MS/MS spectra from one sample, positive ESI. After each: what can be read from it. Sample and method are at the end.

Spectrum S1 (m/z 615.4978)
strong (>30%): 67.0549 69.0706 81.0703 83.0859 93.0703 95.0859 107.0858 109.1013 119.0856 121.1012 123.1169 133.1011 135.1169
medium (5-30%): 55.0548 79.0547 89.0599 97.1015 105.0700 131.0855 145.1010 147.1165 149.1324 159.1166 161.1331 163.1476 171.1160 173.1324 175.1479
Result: Fragments with one fitting formula: 173.1324 C13H17+, 161.1331 C12H17+, 159.1166 C12H15+, 149.1324 C11H17+, 147.1165 C11H15+, 145.1010 C11H13+, 131.0855 C10H11+, 123.1169 C9H15+, 119.0856 C9H11+, 109.1013 C8H13+, 107.0858 C8H11+, 105.0700 C8H9+, 97.1015 C7H13+, 95.0859 C7H11+, 93.0703 C7H9+, 89.0599 C4H9O2+, 83.0859 C6H11+, 81.0703 C6H9+, 79.0547 C6H7+. No formula scored well. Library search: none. It comes off at 542 s.

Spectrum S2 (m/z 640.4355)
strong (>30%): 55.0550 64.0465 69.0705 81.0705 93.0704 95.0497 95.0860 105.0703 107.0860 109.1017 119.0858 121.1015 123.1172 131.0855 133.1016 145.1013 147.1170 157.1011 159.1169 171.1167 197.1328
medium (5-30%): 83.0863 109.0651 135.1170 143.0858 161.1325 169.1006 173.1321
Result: Fragments with one fitting formula: 173.1321 C13H17+, 171.1167 C13H15+, 161.1325 C12H17+, 159.1169 C12H15+, 157.1011 C12H13+, 147.1170 C11H15+, 145.1013 C11H13+, 143.0858 C11H11+, 131.0855 C10H11+, 123.1172 C9H15+, 119.0858 C9H11+, 109.1017 C8H13+, 109.0651 C7H9O+, 107.0860 C8H11+, 105.0703 C8H9+, 95.0860 C7H11+, 95.0497 C6H7O+, 93.0704 C7H9+, 81.0705 C6H9+. No formula scored well. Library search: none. It comes off at 602 s.

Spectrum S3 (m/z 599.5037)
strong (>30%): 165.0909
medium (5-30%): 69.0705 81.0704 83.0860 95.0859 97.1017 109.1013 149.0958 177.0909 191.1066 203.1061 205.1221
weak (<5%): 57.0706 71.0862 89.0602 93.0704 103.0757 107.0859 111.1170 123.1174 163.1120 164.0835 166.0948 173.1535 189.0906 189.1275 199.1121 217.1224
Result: Fragments with one fitting formula: 149.0958 C10H13O+, 109.1013 C8H13+, 97.1017 C7H13+, 95.0859 C7H11+, 83.0860 C6H11+, 81.0704 C6H9+, 69.0705 C5H9+. No formula scored well. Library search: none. It comes off at 651 s.

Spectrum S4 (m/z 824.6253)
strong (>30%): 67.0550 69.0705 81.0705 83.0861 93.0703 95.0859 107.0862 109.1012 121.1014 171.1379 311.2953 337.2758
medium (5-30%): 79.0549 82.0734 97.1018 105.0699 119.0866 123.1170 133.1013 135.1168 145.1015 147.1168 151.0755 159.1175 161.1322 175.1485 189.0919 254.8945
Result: Fragments with one fitting formula: 171.1379 C10H19O2+, 161.1322 C12H17+, 159.1175 C12H15+, 151.0755 C9H11O2+, 147.1168 C11H15+, 145.1015 C11H13+, 123.1170 C9H15+, 109.1012 C8H13+, 107.0862 C8H11+, 105.0699 C8H9+, 97.1018 C7H13+, 95.0859 C7H11+, 93.0703 C7H9+, 83.0861 C6H11+, 69.0705 C5H9+. No formula scored well. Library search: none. It comes off at 560 s.

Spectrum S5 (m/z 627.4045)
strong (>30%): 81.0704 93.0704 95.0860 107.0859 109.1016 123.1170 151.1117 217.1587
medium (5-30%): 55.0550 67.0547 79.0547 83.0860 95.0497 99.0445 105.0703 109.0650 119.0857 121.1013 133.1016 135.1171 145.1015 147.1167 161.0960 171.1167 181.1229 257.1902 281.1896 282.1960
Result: Fragments with one fitting formula: 171.1167 C13H15+, 151.1117 C10H15O+, 147.1167 C11H15+, 145.1015 C11H13+, 123.1170 C9H15+, 119.0857 C9H11+, 109.1016 C8H13+, 109.0650 C7H9O+, 107.0859 C8H11+, 105.0703 C8H9+, 99.0445 C5H7O2+, 95.0860 C7H11+, 95.0497 C6H7O+, 93.0704 C7H9+, 83.0860 C6H11+, 81.0704 C6H9+, 79.0547 C6H7+, 67.0547 C5H7+. No formula scored well. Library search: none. It comes off at 580 s.

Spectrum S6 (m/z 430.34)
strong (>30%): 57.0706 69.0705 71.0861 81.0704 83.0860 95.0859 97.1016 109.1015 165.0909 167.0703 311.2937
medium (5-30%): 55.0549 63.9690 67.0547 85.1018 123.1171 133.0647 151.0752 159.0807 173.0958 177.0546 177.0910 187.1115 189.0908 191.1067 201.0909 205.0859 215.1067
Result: Fragments with one fitting formula: 123.1171 C9H15+, 109.1015 C8H13+, 97.1016 C7H13+, 95.0859 C7H11+, 85.1018 C6H13+, 83.0860 C6H11+, 81.0704 C6H9+, 71.0861 C5H11+, 67.0547 C5H7+. No formula scored well. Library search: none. It comes off at 525 s.

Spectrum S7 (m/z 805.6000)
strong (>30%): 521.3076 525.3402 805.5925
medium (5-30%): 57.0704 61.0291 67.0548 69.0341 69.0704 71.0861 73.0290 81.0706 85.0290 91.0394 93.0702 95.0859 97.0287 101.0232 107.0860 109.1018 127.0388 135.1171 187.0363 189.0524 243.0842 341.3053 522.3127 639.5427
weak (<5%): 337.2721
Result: Fragments with one fitting formula: 127.0388 C6H7O3+, 109.1018 C8H13+, 107.0860 C8H11+, 101.0232 C4H5O3+, 97.0287 C5H5O2+, 95.0859 C7H11+, 93.0702 C7H9+, 91.0394 C3H7O3+, 85.0290 C4H5O2+, 73.0290 C3H5O2+, 71.0861 C5H11+, 69.0704 C5H9+, 69.0341 C4H5O+, 67.0548 C5H7+, 57.0704 C4H9+. No formula scored well. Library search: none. It comes off at 640 s.

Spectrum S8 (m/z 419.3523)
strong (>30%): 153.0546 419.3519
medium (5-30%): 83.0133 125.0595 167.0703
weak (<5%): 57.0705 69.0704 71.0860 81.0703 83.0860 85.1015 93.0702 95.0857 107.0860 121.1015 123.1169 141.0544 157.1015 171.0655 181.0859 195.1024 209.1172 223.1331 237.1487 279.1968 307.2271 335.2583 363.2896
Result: Fragments with one fitting formula: 171.0655 C8H11O4+, 153.0546 C8H9O3+, 125.0595 C7H9O2+, 95.0857 C7H11+, 83.0133 C4H3O2+, 81.0703 C6H9+, 71.0860 C5H11+. No formula scored well. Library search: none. It comes off at 535 s.

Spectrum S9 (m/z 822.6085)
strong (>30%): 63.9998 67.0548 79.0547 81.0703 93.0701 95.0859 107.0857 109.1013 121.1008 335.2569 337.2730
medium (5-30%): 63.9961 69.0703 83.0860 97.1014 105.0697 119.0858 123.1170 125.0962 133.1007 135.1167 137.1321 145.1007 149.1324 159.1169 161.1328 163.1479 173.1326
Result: Fragments with one fitting formula: 173.1326 C13H17+, 163.1479 C12H19+, 161.1328 C12H17+, 159.1169 C12H15+, 149.1324 C11H17+, 137.1321 C10H17+, 125.0962 C8H13O+, 123.1170 C9H15+, 119.0858 C9H11+, 109.1013 C8H13+, 107.0857 C8H11+, 105.0697 C8H9+, 97.1014 C7H13+, 95.0859 C7H11+, 93.0701 C7H9+, 83.0860 C6H11+, 81.0703 C6H9+, 79.0547 C6H7+, 69.0703 C5H9+, 67.0548 C5H7+. No formula scored well. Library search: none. It comes off at 540 s.

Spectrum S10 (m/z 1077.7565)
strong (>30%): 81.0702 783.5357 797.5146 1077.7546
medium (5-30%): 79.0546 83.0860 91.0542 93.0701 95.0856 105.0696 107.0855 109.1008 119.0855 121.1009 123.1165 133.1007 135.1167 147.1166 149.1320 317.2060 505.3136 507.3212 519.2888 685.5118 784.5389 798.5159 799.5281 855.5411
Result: Fragments with one fitting formula: 147.1166 C11H15+, 123.1165 C9H15+, 119.0855 C9H11+, 109.1008 C8H13+, 107.0855 C8H11+, 105.0696 C8H9+, 95.0856 C7H11+, 93.0701 C7H9+, 91.0542 C7H7+, 83.0860 C6H11+, 81.0702 C6H9+, 79.0546 C6H7+. No formula scored well. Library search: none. It comes off at 646 s.

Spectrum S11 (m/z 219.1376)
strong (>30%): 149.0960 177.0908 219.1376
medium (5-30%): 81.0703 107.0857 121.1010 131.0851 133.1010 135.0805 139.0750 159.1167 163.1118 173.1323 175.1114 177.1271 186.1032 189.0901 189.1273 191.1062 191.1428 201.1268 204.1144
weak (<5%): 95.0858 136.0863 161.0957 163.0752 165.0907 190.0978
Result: Fragments with one fitting formula: 173.1323 C13H17+, 163.1118 C11H15O+, 159.1167 C12H15+, 149.0960 C10H13O+, 135.0805 C9H11O+, 107.0857 C8H11+, 95.0858 C7H11+, 81.0703 C6H9+. No formula scored well. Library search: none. It comes off at 577 s.

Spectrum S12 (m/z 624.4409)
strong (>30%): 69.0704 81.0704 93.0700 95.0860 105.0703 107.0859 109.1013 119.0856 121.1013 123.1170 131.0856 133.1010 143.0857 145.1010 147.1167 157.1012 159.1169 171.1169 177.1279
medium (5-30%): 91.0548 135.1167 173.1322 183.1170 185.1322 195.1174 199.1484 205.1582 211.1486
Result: Fragments with one fitting formula: 173.1322 C13H17+, 171.1169 C13H15+, 159.1169 C12H15+, 157.1012 C12H13+, 147.1167 C11H15+, 145.1010 C11H13+, 143.0857 C11H11+, 131.0856 C10H11+, 123.1170 C9H15+, 119.0856 C9H11+, 109.1013 C8H13+, 107.0859 C8H11+, 105.0703 C8H9+, 95.0860 C7H11+, 93.0700 C7H9+, 91.0548 C7H7+, 81.0704 C6H9+, 69.0704 C5H9+. No formula scored well. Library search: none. It comes off at 631 s.

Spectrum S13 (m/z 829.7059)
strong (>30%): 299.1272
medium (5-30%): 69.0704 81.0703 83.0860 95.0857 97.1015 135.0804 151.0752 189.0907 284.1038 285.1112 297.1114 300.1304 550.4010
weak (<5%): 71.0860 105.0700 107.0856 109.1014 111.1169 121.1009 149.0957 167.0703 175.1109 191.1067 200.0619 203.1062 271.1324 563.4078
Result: Fragments with one fitting formula: 135.0804 C9H11O+, 97.1015 C7H13+, 95.0857 C7H11+, 83.0860 C6H11+, 81.0703 C6H9+, 69.0704 C5H9+. No formula scored well. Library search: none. It comes off at 537 s.

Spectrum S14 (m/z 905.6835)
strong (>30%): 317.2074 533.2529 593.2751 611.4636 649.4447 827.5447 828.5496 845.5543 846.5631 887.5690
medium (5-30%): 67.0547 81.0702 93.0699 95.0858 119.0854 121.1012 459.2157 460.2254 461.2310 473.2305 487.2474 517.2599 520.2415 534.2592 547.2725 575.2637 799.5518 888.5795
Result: Fragments with one fitting formula: 119.0854 C9H11+, 95.0858 C7H11+, 93.0699 C7H9+, 81.0702 C6H9+, 67.0547 C5H7+. No formula scored well. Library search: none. It comes off at 625 s.

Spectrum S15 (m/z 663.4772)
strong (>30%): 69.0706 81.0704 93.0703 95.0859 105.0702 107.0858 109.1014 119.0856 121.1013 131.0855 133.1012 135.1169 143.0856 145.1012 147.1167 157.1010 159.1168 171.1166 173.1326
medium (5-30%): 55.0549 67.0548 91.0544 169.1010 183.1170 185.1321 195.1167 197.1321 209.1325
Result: Fragments with one fitting formula: 173.1326 C13H17+, 171.1166 C13H15+, 169.1010 C13H13+, 159.1168 C12H15+, 157.1010 C12H13+, 147.1167 C11H15+, 145.1012 C11H13+, 143.0856 C11H11+, 131.0855 C10H11+, 119.0856 C9H11+, 109.1014 C8H13+, 107.0858 C8H11+, 105.0702 C8H9+, 95.0859 C7H11+, 93.0703 C7H9+, 91.0544 C7H7+, 81.0704 C6H9+, 67.0548 C5H7+. No formula scored well. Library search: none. It comes off at 549 s.

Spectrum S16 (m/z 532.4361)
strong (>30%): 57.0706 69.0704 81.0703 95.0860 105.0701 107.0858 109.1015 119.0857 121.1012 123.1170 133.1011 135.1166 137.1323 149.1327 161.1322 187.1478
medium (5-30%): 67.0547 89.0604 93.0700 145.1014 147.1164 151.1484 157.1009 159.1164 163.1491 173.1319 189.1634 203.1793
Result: Fragments with one fitting formula: 161.1322 C12H17+, 157.1009 C12H13+, 151.1484 C11H19+, 149.1327 C11H17+, 145.1014 C11H13+, 137.1323 C10H17+, 123.1170 C9H15+, 119.0857 C9H11+, 109.1015 C8H13+, 107.0858 C8H11+, 105.0701 C8H9+, 95.0860 C7H11+, 93.0700 C7H9+, 81.0703 C6H9+, 69.0704 C5H9+, 67.0547 C5H7+. No formula scored well. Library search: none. It comes off at 525 s.

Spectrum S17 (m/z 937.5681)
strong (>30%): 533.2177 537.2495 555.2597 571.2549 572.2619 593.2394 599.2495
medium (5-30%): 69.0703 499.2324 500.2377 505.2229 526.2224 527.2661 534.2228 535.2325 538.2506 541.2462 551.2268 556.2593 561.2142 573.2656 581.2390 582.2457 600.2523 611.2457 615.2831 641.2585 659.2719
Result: Fragments with one fitting formula: 69.0703 C5H9+. No formula scored well. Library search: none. It comes off at 536 s.

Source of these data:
Source: Euphorbiaceae
MS platform: Q-Exactive Plus
Study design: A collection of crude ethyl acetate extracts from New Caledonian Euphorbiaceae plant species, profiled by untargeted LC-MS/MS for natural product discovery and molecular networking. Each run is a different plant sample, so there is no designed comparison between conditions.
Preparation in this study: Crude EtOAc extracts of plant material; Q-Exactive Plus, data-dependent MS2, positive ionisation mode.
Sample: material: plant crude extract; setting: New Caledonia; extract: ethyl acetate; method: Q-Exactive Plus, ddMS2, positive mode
Project: New Caledonian Euphorbiaceae part1
